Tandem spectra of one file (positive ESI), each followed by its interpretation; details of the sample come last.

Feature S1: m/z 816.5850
184.073 999
208.000 127
757.509 108 C43H75NaO7P+ (loss of C3H9N)
146.980 83
816.585 81 precursor
633.501 77
185.076 66
634.542 60
758.512 59 C42H74NNaO7P+ (loss of C4H10)
631.567 56
759.529 54 C43H77NaO7P+ (loss of C3H7N)
125.000 52
186.075 52
814.571 49
813.549 48
633.577 44
ID: Best ion formula, uncertain: C46H84NNaO7P+. Elutes at 595 s.

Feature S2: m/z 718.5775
184.073 999
185.076 107
718.575 105 precursor
577.518 73 C37H69O4+
578.523 50 C33H73NO4P+
ID: Likely the lipid PC O-32:1 (C40H80NO7P, [M+H]+). Elutes at 562 s.

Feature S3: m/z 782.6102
184.075 999
721.522 155
391.317 129 C25H43O3+
146.981 122
780.600 104
392.302 73
185.078 70
393.343 70
780.522 61
575.545 58
722.518 55
125.002 54
640.509 49 C37H71NO5P+
737.464 46
ID: Best ion formula, uncertain: C45H85NO7P+. Elutes at 600 s.

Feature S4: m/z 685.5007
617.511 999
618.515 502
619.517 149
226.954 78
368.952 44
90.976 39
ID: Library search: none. Tentative formulas, best first: C39H74O5PS+, score 0.11. Elutes at 751 s.

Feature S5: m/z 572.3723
184.074 999
572.375 155 precursor
104.108 133 C5H14NO+
185.076 76
86.099 52
ID: Tentatively the lipid LPC 22:4 (C30H54NO7P, [M+H]+). Elutes at 437 s.

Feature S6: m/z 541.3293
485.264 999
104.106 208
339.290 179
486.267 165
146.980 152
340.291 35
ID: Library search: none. Formula: undetermined. Precursor loses C4H8 to 485.264. By mass alone: 104.106 C5H14NO+. Often a marker: 104.106 (choline); isomers are possible. Elutes at 432 s.

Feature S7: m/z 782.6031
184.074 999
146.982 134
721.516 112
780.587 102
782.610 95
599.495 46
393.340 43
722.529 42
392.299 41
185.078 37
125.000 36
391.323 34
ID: Best ion formula, uncertain: C45H85NO7P+. Elutes at 577 s.

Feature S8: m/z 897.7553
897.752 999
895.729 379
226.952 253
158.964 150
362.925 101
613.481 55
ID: Best ion formula, uncertain: C55H102NaO7+. A better scan would help confirm this. Elutes at 748 s.

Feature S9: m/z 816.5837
184.074 999
757.514 125 C43H75NaO7P+ (loss of C3H9N)
816.591 125 precursor
146.980 111
814.553 92
185.078 91
758.517 77
673.501 65
208.002 64
86.097 47 C5H12N+
759.530 44 C43H77NaO7P+ (loss of C3H7N)
631.567 38
633.525 36
ID: Best ion formula, uncertain: C46H84NNaO7P+. Class: Glycerophospholipids. Elutes at 528 s.

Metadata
Source given for the study: food metagenome
Mass spectrometer: maXis
Method: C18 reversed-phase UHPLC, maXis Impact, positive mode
Material: beef
Extract: ethanol
Study: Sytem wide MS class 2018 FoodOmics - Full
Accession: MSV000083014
